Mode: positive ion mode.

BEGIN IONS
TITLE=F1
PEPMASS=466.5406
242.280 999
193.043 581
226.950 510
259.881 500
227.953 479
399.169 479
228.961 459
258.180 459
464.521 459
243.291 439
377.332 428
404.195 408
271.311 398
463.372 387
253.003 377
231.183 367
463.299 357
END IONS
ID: Ion formula probably C32H68N+. This scan alone may not settle the call. tR 721 s.

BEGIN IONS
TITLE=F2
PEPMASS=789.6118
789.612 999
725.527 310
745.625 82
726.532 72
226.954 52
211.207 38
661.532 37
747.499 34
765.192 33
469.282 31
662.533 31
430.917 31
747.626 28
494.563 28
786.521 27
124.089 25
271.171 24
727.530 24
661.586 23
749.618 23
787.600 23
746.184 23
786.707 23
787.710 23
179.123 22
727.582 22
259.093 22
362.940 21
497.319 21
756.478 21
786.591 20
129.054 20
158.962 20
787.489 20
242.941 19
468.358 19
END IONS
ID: Ion formula probably C43H86N2O8P+. This ion alone may not settle the call. tR 751 s.
Fragment ions: 129.054: C6H9O3+; 211.207: C14H27O+; 271.171: C18H23O2+; 494.563: C34H72N+; 497.319: C24H50O8P+; 745.625: C42H86N2O6P+ (CO2 lost); 789.612: precursor

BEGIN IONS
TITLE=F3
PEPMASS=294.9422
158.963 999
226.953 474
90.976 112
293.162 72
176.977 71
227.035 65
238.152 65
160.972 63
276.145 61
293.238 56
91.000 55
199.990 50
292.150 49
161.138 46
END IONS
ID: Reads as inorganic or metal-containing ion. This scan alone may not settle the call. tR 735 s.

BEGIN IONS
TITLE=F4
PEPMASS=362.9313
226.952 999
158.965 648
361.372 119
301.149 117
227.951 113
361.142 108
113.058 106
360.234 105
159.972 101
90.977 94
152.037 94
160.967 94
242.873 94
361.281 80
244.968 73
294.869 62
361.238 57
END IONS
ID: Reads as inorganic or metal-containing ion. tR 728 s.

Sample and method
Species: Cyanobacteria
Instrument: maXis
Preparation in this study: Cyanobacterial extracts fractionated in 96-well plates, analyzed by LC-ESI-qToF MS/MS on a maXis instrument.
Method: LC-ESI-qToF MS/MS, maXis
Data set: Cyanobacteria
Repository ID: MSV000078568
